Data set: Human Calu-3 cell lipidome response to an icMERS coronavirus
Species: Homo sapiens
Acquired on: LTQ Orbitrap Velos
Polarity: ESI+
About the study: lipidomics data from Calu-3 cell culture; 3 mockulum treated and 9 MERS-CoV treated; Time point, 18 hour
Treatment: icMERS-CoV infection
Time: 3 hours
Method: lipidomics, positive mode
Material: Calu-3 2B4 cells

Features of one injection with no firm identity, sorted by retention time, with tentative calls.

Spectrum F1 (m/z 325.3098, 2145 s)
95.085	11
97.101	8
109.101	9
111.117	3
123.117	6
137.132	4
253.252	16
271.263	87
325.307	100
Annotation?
Ranked ion formulas (unconfirmed): C21H41O2+ (85% of fragment height). The first would be C21H40O2 as [M+H]+. If C21H41O2+: assigned ions: 271.263 C17H35O2+, 253.252 C17H33O+, 137.132 C10H17+, 123.117 C9H15+, 109.101 C8H13+, 97.101 C7H13+, 95.085 C7H11+.

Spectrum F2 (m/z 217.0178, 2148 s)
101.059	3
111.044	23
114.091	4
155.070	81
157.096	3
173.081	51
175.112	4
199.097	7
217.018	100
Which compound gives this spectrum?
Low-mass fragments fit 111.044 C6H7O2+.

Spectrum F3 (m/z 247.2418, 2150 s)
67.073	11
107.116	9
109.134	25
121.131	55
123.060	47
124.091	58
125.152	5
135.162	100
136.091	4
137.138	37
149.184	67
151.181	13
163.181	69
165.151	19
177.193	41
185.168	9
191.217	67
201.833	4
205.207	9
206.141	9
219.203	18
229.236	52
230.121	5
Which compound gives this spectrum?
Ion formula C18H31+; adduct and structure open. This scan alone may not settle the call. Some main peaks are unassigned, so the spectrum may be mixed.

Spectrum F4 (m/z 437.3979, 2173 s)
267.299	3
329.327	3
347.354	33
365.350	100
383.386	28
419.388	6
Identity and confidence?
Tentative composition C28H53O3+. This scan alone may not settle the call. Some main peaks are unassigned, so the spectrum may be mixed.

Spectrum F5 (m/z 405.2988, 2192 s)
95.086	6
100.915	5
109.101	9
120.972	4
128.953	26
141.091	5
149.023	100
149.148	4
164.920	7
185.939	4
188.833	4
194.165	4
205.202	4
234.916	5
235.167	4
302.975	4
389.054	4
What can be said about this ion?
Tentative composition C25H41O4+. Class: Benzene and substituted derivatives. This scan alone may not settle the call. (p = 0.73).
Peak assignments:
  149.023 C8H5O3+
  141.091 C8H13O2+
  109.101 C8H13+
  95.086 C7H11+

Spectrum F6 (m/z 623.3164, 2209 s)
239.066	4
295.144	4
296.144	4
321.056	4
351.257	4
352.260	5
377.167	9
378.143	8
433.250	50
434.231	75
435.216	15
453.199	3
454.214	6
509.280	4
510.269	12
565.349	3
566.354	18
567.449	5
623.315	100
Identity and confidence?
Tentative composition C33H51O7P2+. What was isolated is the M+2 isotope of that ion.

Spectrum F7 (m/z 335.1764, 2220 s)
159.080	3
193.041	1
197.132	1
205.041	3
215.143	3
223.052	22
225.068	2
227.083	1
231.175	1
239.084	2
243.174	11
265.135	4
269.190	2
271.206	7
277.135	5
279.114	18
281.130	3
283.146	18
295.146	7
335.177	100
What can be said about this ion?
Precursor loses C4H8 to 279.114. Ranked ion formulas (unconfirmed): C20H28ClO2+ (100% of fragment height).

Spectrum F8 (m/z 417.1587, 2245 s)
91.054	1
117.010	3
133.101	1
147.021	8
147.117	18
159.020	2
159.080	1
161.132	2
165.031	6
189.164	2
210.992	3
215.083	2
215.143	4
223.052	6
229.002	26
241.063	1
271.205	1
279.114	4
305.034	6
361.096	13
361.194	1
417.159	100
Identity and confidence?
C19H31O6P2+; most likely C19H30O6P2 as [M+H]+. No structure assigned. (p = 0.81).
Chance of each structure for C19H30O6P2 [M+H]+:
  CC(C)(C)c1ccc(OP2OCC3(COP(O)OC3)CO2)c(C(C)(C)C)c1: 0.56
  something else: 0.44
Peak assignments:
  417.159 precursor
  361.096 C15H23O6P2+ (C4H8 lost)
  305.034 C11H15O6P2+ (C8H16 lost)
  279.114 C15H20O3P+ (C4H11O3P lost)
  229.002 C5H11O6P2+ (C14H20 lost)
  223.052 C11H12O3P+ (C8H19O3P lost)
  215.143 C15H19O+
  215.083 C10H16O3P+
  210.992 C5H9O5P2+
  189.164 C14H21+
  161.132 C12H17+
  159.080 C11H11O+
  159.020 C6H8O3P+
  147.117 C11H15+
  147.021 C5H8O3P+
  91.054 C7H7+

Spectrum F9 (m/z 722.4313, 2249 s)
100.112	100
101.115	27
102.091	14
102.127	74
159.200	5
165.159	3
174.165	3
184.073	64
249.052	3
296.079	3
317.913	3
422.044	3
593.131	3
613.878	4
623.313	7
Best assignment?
Low-mass fragments fit 102.127 C6H16N+, 102.091 C5H12NO+, 100.112 C6H14N+.

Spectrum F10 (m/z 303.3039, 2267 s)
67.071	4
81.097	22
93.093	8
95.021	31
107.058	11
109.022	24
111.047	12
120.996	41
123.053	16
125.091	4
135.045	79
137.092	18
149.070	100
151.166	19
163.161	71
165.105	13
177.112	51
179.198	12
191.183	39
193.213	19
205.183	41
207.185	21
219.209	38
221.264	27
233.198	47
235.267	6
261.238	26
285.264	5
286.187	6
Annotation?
Ion formula C22H39+; adduct and structure open. This scan alone may not settle the call. Some main peaks are unassigned, so the spectrum may be mixed.

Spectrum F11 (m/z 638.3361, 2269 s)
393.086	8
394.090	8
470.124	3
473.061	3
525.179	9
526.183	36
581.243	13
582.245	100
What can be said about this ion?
Tentative composition C33H54NO7P2+. This ion alone may not settle the call. Some main peaks are unassigned, so the spectrum may be mixed.

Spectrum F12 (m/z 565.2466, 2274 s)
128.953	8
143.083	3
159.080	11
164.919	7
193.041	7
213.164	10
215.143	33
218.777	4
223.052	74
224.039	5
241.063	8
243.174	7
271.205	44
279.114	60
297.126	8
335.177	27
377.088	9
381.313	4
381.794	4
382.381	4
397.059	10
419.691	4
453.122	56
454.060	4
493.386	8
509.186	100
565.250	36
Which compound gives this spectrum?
Tentative composition C29H43O7P2+. (p = 0.58).
Peak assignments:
  565.250 precursor
  509.186 C25H35O7P2+ (C4H8 lost)
  453.122 C21H27O7P2+ (C8H16 lost)
  397.059 C17H19O7P2+ (C12H24 lost)
  335.177 C19H28O3P+
  297.126 C15H22O4P+
  279.114 C15H20O3P+
  271.205 C19H27O+
  243.174 C17H23O+
  241.063 C11H14O4P+
  223.052 C11H12O3P+
  215.143 C15H19O+
  213.164 C16H21+
  159.080 C11H11O+

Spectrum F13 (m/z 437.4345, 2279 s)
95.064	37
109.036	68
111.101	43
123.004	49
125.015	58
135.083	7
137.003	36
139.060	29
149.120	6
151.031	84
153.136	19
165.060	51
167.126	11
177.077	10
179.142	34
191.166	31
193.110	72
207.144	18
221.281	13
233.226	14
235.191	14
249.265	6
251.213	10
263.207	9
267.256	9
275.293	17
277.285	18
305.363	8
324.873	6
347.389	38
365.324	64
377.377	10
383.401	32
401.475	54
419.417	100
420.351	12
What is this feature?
Ion formula C29H57O2+; adduct and structure open. This scan alone may not settle the call. Some main peaks are unassigned, so the spectrum may be mixed.

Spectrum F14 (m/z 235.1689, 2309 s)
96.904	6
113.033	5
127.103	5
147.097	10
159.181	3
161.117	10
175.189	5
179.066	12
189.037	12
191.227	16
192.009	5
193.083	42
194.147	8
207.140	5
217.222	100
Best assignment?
Tentative composition C15H23O2+. This scan alone may not settle the call. Some main peaks are unassigned, so the spectrum may be mixed.

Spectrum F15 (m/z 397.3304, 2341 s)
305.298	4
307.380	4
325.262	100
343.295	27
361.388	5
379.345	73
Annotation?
Tentative composition C24H45O4+. This scan alone may not settle the call. Some main peaks are unassigned, so the spectrum may be mixed.

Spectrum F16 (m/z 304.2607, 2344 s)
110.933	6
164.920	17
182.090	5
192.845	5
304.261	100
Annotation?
Tentative composition C18H35NNaO+. This ion alone may not settle the call.
